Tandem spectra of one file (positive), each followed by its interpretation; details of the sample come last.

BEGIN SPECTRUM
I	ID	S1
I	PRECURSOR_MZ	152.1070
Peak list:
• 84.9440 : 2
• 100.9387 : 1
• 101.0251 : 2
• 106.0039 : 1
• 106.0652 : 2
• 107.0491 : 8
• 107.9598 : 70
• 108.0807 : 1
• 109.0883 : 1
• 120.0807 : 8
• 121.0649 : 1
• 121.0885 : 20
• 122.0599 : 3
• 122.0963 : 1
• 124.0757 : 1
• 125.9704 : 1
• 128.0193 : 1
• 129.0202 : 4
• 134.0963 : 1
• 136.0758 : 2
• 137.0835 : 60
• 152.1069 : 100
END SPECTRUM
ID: C9H14NO+; most likely C9H13NO as [M+H]+. No structure assigned. It comes off at 32 s.
Fragment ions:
  m/z 152.1069 C9H14NO+ (precursor)
  m/z 137.0835 C8H11NO+•
  m/z 122.0599 C7H8NO+
  m/z 121.0885 C8H11N+•
  m/z 120.0807 C8H10N+
  m/z 107.0491 C7H7O+

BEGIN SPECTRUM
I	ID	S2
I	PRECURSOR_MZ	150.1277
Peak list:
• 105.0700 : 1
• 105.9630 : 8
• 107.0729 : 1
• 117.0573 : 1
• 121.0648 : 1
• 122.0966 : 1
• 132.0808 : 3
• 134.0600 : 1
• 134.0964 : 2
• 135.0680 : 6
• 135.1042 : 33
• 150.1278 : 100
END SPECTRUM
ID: The ion is C10H16N+. A better scan would help confirm this. It comes off at 55 s.
Fragment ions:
  m/z 150.1278 C10H16N+ (precursor)
  m/z 135.1042 C9H13N+•
  m/z 134.0964 C9H12N+

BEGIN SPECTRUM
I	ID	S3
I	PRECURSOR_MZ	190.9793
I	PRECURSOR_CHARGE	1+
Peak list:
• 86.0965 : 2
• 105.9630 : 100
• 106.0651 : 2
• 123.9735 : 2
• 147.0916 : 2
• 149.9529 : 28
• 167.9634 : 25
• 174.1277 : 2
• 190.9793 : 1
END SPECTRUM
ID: Likely inorganic or metal-containing ion. It comes off at 40 s.

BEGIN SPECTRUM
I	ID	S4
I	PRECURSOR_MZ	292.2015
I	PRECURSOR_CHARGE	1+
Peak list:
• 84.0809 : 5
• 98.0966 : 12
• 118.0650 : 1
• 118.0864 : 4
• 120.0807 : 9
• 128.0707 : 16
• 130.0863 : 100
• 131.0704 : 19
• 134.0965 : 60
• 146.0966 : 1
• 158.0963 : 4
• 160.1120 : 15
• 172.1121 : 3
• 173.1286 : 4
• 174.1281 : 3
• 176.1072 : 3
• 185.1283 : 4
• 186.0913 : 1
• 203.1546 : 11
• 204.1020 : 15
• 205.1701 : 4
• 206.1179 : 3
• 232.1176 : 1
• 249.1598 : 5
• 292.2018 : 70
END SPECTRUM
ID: Small ions: 160.1120 C11H14N+, 134.0965 C9H12N+, 130.0863 C6H12NO2+, 128.0707 C6H10NO2+, 120.0807 C8H10N+, 98.0966 C6H12N+, 84.0809 C5H10N+. Tentative formulas, best first: C16H26N3O2+ (93% of fragment height). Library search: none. It comes off at 61 s.

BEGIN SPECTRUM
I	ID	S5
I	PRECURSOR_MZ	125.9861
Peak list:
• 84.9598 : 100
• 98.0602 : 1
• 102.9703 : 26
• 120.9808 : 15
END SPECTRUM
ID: Likely calcium adduct ion: CaC3H4NO2+. It comes off at 51 s.

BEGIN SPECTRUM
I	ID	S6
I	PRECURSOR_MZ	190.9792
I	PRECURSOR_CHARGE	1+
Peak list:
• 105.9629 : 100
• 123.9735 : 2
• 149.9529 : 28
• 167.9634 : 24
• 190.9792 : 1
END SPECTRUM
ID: Likely inorganic or metal-containing ion. It comes off at 31 s.

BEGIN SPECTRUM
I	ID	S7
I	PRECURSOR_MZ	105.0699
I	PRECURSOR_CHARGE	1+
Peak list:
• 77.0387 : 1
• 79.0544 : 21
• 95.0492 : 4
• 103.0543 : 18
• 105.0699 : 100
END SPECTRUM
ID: The ion is C8H9+. It comes off at 38 s.

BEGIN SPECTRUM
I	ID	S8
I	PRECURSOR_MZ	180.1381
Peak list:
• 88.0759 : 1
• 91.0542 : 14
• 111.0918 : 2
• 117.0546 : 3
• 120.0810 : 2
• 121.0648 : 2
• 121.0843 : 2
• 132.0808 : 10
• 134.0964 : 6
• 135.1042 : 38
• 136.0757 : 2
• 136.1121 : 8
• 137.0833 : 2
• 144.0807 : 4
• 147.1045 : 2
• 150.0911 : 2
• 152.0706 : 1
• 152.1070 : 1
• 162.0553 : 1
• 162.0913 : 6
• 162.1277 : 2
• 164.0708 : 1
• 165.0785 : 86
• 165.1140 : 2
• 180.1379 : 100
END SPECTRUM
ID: The ion is C11H18NO+. It comes off at 41 s.

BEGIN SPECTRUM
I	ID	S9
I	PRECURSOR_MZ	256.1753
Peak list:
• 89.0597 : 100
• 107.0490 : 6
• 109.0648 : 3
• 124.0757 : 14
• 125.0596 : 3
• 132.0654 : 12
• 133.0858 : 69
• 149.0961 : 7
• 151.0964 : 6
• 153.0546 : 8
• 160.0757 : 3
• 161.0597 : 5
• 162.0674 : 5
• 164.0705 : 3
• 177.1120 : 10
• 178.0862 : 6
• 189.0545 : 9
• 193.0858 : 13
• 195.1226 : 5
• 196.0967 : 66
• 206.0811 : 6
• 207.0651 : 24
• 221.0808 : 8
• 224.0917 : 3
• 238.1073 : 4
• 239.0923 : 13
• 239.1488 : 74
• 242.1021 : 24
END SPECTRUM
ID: Ion formula probably C10H26NO6+. It comes off at 48 s.
Candidates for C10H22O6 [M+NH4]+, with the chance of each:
  pentaethylene glycol, OCCOCCOCCOCCOCCO: 30%
  not listed: 70%
Fragment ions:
  m/z 239.1488 C10H23O6+
  m/z 195.1226 C8H19O5+
  m/z 177.1120 C8H17O4+
  m/z 151.0964 C6H15O4+
  m/z 133.0858 C6H13O3+
  m/z 132.0654 C5H10NO3+
  m/z 124.0757 C7H10NO+
  m/z 107.0490 C7H7O+
  m/z 89.0597 C4H9O2+

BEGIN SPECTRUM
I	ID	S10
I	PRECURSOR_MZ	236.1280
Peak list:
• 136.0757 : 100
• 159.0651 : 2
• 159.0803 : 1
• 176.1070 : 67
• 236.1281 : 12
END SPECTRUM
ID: C13H18NO3+; most likely C13H17NO3 as [M+H]+. No structure assigned. It comes off at 41 s.
Fragment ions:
  m/z 236.1281 C13H18NO3+ (precursor)
  m/z 176.1070 C11H14NO+
  m/z 136.0757 C8H10NO+

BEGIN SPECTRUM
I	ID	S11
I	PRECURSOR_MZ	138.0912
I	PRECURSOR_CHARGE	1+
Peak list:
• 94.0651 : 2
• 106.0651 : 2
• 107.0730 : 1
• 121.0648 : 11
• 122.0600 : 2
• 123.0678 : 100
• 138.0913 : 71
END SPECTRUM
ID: Tentatively 2-Methoxy-5-methylaniline, COc1ccc(C)cc1N (C8H11NO, [M+H]+). It comes off at 39 s.
Candidates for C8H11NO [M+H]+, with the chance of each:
  2-Methoxy-5-methylaniline, COc1ccc(C)cc1N: 56%
  4-Dimethylaminophenol, CN(C)c1ccc(O)cc1: 4%
  2-Ethyl-3-hydroxy-6-methylpyridine, CCc1nc(C)ccc1O: 3%
  not listed: 37%
Fragment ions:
  m/z 138.0913 C8H12NO+ (precursor)
  m/z 123.0678 C7H9NO+•
  m/z 121.0648 C8H9O+

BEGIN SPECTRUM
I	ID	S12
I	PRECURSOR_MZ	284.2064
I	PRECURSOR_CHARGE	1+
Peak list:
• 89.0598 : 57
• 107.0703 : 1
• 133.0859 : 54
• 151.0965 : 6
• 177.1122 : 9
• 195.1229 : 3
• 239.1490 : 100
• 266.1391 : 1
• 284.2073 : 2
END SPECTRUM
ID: Tentatively 3,6,9,12,15-Pentaoxaheptadecan-1-ol, CCOCCOCCOCCOCCOCCO (C12H26O6, [M+NH4]+). Class: Organooxygen compounds. It comes off at 57 s.
Candidates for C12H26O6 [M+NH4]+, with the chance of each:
  3,6,9,12,15-Pentaoxaheptadecan-1-ol, CCOCCOCCOCCOCCOCCO: 55%
  not listed: 45%
Fragment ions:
  m/z 284.2073 C12H30NO6+ (precursor)
  m/z 239.1490 C10H23O6+
  m/z 151.0965 C6H15O4+
  m/z 133.0859 C6H13O3+
  m/z 89.0598 C4H9O2+

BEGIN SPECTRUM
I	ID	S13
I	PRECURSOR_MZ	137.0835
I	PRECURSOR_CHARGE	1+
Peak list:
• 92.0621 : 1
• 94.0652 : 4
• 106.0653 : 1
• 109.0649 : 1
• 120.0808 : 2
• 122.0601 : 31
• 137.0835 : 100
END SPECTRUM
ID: Small ions: 122.0601 C7H8NO+, 120.0808 C8H10N+, 94.0652 C6H8N+. No confident formula. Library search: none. It comes off at 49 s.

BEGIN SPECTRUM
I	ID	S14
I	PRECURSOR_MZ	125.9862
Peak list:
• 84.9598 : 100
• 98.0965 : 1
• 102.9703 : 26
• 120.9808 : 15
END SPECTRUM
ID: Likely calcium adduct ion: CaC3H4NO2+. It comes off at 39 s.

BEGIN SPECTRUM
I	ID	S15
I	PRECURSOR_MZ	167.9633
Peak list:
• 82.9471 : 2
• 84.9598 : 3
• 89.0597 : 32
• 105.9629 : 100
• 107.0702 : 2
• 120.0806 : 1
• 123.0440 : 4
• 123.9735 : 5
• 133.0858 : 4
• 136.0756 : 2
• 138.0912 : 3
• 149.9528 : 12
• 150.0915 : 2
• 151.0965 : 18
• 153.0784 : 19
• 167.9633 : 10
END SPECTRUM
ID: Likely inorganic or metal-containing ion. It comes off at 27 s.

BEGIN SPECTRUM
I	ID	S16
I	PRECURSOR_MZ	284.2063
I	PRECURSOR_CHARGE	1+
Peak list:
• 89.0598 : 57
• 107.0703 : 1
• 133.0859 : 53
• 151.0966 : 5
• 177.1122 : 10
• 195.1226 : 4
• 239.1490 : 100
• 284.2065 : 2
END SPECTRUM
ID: Tentatively 3,6,9,12,15-Pentaoxaheptadecan-1-ol, CCOCCOCCOCCOCCOCCO (C12H26O6, [M+NH4]+). It comes off at 50 s.
Candidates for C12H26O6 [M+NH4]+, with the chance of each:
  3,6,9,12,15-Pentaoxaheptadecan-1-ol, CCOCCOCCOCCOCCOCCO: 55%
  not listed: 45%
Fragment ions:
  m/z 284.2065 C12H30NO6+ (precursor)
  m/z 239.1490 C10H23O6+
  m/z 195.1226 C8H19O5+
  m/z 151.0966 C6H15O4+
  m/z 133.0859 C6H13O3+
  m/z 89.0598 C4H9O2+

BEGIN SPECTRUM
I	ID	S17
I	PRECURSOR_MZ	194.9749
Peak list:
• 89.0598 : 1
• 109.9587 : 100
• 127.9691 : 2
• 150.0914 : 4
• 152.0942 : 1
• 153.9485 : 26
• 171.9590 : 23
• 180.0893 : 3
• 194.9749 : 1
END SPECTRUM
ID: Likely inorganic or metal-containing ion. It comes off at 27 s.

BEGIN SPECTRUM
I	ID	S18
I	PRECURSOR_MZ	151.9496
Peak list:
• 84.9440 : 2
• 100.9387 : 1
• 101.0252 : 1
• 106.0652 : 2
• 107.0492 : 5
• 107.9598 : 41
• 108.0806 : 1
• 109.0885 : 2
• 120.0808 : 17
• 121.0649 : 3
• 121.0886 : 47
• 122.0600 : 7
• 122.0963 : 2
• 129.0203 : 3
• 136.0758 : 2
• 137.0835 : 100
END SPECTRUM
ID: Losses from the precursor: CO2 to 107.9598. No confident formula. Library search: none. It comes off at 26 s.

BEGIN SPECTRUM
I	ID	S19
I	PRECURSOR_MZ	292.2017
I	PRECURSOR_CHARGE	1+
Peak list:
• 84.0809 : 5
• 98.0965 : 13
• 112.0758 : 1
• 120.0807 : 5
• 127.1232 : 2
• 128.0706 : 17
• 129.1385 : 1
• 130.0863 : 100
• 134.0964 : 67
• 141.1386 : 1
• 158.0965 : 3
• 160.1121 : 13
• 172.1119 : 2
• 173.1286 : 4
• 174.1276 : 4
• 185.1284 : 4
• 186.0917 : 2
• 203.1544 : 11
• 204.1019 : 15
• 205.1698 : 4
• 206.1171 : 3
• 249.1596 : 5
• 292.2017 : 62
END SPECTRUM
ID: Tentative formulas, best first: C16H26N3O2+ (98% of fragment height). Assuming C16H26N3O2+: fragment formulas: 249.1596 C14H21N2O2+, 205.1698 C13H21N2+, 204.1019 C12H14NO2+, 203.1544 C13H19N2+, 160.1121 C11H14N+, 134.0964 C9H12N+, 130.0863 C6H12NO2+, 128.0706 C6H10NO2+, 120.0807 C8H10N+, 98.0965 C6H12N+, 84.0809 C5H10N+. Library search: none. It comes off at 49 s.

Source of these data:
Organism: Homo sapiens
Mass spectrometer: Q Exactive
Study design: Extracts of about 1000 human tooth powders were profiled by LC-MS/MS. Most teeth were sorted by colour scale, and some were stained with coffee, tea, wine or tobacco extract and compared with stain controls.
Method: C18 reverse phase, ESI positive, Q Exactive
Material: tooth powder
Clinical group: no disease reported
Extract: methanol-water (1:1)
Dataset: phase2 1000 teeth
Accession: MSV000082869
